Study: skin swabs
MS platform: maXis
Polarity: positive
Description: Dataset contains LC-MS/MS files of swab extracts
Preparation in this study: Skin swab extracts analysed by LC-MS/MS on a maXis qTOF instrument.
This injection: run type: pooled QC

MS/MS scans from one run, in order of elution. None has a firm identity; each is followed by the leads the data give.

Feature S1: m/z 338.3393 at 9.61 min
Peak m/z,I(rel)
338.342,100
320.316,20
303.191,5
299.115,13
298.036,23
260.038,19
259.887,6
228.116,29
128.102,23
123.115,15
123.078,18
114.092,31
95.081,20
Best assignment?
Tentative composition C22H44NO+. A better scan would help confirm this.

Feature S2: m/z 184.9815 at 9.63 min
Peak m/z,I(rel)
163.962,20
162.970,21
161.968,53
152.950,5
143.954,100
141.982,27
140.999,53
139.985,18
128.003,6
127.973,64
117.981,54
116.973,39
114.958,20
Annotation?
Reads as inorganic or metal-containing ion. Confidence 0.80.

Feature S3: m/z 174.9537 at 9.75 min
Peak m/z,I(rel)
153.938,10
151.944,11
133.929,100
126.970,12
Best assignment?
Reads as inorganic or metal-containing ion. Confidence 0.80.

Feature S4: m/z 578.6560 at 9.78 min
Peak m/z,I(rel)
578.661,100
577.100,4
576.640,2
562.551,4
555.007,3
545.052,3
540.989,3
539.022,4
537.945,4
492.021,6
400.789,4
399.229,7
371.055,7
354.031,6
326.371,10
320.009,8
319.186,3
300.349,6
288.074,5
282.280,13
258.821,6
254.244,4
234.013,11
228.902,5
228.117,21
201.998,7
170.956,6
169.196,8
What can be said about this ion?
Tentative composition C40H84N+. A better scan would help confirm this.

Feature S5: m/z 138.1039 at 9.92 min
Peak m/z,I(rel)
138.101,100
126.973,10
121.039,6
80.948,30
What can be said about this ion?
Tentative composition C7H12N3+. A better scan would help confirm this.

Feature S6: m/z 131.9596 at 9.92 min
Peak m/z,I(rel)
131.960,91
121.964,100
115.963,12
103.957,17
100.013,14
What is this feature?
Reads as inorganic or metal-containing ion. A better scan would help confirm this. Confidence 0.69.

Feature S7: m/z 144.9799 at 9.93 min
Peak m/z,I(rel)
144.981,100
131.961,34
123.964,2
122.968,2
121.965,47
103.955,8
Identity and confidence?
Reads as inorganic or metal-containing ion. Confidence 0.80.

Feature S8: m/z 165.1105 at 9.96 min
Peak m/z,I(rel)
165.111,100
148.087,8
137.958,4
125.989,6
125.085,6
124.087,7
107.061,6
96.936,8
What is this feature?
Tentative composition C6H14N4Na+. A better scan would help confirm this.

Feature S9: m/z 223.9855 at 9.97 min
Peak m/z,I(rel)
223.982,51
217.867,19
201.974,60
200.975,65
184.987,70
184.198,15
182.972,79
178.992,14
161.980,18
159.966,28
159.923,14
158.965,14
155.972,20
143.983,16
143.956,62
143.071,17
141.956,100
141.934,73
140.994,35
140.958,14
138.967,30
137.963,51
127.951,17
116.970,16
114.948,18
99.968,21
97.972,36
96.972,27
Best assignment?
Reads as inorganic or metal-containing ion. A better scan would help confirm this. Confidence 0.73.

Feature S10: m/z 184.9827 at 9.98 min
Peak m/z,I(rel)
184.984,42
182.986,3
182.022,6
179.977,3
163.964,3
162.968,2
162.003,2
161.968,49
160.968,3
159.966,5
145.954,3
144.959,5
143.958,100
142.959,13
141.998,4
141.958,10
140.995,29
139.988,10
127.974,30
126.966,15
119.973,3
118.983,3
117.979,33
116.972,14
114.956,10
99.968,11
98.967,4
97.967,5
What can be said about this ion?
Reads as inorganic or metal-containing ion. Confidence 0.80.

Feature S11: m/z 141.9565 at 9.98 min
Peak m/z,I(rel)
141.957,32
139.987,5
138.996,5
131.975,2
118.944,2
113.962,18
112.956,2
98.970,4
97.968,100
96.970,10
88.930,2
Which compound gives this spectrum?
Reads as inorganic or metal-containing ion. Confidence 0.80.

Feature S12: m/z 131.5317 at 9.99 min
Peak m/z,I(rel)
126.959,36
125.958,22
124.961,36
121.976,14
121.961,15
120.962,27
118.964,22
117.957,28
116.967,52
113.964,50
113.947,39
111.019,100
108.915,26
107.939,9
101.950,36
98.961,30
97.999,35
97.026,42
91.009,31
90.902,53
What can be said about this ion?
Reads as inorganic or metal-containing ion. A better scan would help confirm this. Confidence 0.51.

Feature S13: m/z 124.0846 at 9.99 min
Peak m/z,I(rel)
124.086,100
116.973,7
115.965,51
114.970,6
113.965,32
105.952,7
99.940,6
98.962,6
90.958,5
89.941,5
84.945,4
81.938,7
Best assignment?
Reads as inorganic or metal-containing ion. A better scan would help confirm this. Confidence 0.61.

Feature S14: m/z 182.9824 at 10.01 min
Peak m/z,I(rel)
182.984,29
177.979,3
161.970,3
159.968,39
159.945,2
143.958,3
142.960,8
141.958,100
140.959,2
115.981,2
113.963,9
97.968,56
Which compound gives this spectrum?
Reads as inorganic or metal-containing ion. Confidence 0.80.

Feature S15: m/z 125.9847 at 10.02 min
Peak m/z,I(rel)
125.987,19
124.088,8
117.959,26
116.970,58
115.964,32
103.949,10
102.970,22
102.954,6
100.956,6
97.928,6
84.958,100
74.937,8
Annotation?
Reads as inorganic or metal-containing ion. Confidence 0.80.
